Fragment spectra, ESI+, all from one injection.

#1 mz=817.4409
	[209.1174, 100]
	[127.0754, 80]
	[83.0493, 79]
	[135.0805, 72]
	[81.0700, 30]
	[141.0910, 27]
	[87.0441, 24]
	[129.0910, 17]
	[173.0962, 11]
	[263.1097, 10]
Small ions: 135.0805 C9H11O+, 129.0910 C7H13O2+, 127.0754 C7H11O2+, 87.0441 C4H7O2+, 83.0493 C5H7O+, 81.0700 C6H9+. Retention time: 8.3 min.

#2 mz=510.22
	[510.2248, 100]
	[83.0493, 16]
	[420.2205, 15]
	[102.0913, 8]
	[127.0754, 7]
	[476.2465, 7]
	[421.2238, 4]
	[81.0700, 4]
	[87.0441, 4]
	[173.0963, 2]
Small ions: 127.0754 C7H11O2+, 102.0913 C5H12NO+, 87.0441 C4H7O2+, 83.0493 C5H7O+, 81.0700 C6H9+. Retention time: 8.3 min.

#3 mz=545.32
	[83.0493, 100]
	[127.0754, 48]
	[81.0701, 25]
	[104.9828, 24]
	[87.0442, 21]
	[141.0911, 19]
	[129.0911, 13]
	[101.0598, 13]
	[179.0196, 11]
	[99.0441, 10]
Small ions: 141.0911 C8H13O2+, 129.0911 C7H13O2+, 127.0754 C7H11O2+, 101.0598 C5H9O2+, 99.0441 C5H7O2+, 87.0442 C4H7O2+, 83.0493 C5H7O+, 81.0701 C6H9+. Retention time: 8.4 min.

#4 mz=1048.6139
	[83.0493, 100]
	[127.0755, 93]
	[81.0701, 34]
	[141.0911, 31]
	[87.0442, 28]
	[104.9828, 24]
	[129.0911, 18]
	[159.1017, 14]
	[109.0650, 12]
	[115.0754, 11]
Small ions: 159.1017 C8H15O3+, 141.0911 C8H13O2+, 129.0911 C7H13O2+, 127.0755 C7H11O2+, 115.0754 C6H11O2+, 109.0650 C7H9O+, 87.0442 C4H7O2+, 83.0493 C5H7O+, 81.0701 C6H9+. Retention time: 8.1 min.

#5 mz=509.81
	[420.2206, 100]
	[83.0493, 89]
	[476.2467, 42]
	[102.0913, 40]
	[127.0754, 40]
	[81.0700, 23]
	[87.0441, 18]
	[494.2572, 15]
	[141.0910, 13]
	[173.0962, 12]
Small ions: 127.0754 C7H11O2+, 102.0913 C5H12NO+, 87.0441 C4H7O2+, 83.0493 C5H7O+, 81.0700 C6H9+. Retention time: 8.3 min.

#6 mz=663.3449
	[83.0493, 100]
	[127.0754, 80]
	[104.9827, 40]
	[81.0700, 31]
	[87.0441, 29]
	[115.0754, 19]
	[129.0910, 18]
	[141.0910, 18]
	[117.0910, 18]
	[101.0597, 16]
Small ions: 115.0754 C6H11O2+, 101.0597 C5H9O2+, 87.0441 C4H7O2+, 83.0493 C5H7O+, 81.0700 C6H9+. Retention time: 8.3 min.

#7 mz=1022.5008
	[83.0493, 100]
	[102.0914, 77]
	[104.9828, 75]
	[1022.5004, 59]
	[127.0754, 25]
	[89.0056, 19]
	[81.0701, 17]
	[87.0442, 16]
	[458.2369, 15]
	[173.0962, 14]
Small ions: 102.0914 C5H12NO+, 87.0442 C4H7O2+, 83.0493 C5H7O+, 81.0701 C6H9+. Retention time: 8.2 min.

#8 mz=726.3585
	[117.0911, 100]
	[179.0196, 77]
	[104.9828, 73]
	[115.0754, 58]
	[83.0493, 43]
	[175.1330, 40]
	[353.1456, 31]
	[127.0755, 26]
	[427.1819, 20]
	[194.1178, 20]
Small ions: 127.0755 C7H11O2+, 117.0911 C6H13O2+, 115.0754 C6H11O2+, 83.0493 C5H7O+. Retention time: 8.1 min.

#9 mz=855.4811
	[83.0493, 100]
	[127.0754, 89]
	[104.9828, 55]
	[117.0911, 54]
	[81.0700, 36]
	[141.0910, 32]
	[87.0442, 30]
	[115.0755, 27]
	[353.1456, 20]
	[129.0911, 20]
Small ions: 141.0910 C8H13O2+, 129.0911 C7H13O2+, 127.0754 C7H11O2+, 117.0911 C6H13O2+, 115.0755 C6H11O2+, 87.0442 C4H7O2+, 83.0493 C5H7O+, 81.0700 C6H9+. Retention time: 8.1 min.

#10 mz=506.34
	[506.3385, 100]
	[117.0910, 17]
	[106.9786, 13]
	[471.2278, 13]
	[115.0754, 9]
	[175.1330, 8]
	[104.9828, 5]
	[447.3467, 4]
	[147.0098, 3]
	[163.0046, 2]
Small ions: 117.0910 C6H13O2+, 115.0754 C6H11O2+. Retention time: 8.1 min.

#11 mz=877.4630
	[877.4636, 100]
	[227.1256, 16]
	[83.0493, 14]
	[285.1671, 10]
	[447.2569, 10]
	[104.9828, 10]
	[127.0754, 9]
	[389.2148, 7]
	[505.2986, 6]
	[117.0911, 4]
Small ions: 127.0754 C7H11O2+, 117.0911 C6H13O2+, 83.0493 C5H7O+. Retention time: 8.1 min.

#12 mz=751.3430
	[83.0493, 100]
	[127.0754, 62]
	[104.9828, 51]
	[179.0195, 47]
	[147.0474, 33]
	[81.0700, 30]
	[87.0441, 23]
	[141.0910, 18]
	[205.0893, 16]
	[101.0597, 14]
Small ions: 127.0754 C7H11O2+, 87.0441 C4H7O2+, 83.0493 C5H7O+, 81.0700 C6H9+. Retention time: 8.2 min.

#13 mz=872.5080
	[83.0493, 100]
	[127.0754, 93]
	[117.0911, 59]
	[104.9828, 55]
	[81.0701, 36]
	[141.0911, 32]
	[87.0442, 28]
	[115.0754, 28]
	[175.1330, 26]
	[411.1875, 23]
Small ions: 141.0911 C8H13O2+, 127.0754 C7H11O2+, 117.0911 C6H13O2+, 115.0754 C6H11O2+, 87.0442 C4H7O2+, 83.0493 C5H7O+, 81.0701 C6H9+. Retention time: 8.0 min.

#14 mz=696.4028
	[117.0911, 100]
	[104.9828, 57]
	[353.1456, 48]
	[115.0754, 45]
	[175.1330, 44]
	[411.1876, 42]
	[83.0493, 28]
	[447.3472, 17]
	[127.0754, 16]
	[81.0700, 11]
Small ions: 127.0754 C7H11O2+, 117.0911 C6H13O2+, 115.0754 C6H11O2+, 83.0493 C5H7O+, 81.0700 C6H9+. Retention time: 8.1 min.

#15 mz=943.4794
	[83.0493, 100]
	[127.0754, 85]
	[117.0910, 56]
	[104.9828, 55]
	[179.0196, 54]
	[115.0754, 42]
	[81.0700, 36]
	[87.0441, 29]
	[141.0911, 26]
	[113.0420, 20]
Small ions: 141.0911 C8H13O2+, 127.0754 C7H11O2+, 117.0910 C6H13O2+, 115.0754 C6H11O2+, 87.0441 C4H7O2+, 83.0493 C5H7O+, 81.0700 C6H9+. Retention time: 8.4 min.

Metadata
Source given for the study: environmental samples
Acquired on: Q Exactive
Preparation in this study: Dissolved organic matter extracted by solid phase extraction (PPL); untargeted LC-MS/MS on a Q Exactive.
Setting: coral reef incubation experiment
Material: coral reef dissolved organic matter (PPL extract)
Extract: solid phase extraction PPL
Dataset: Coral reef DOM - REACTOME Hawaii 2017
Keywords: Coral, Incubation, Marine DOM
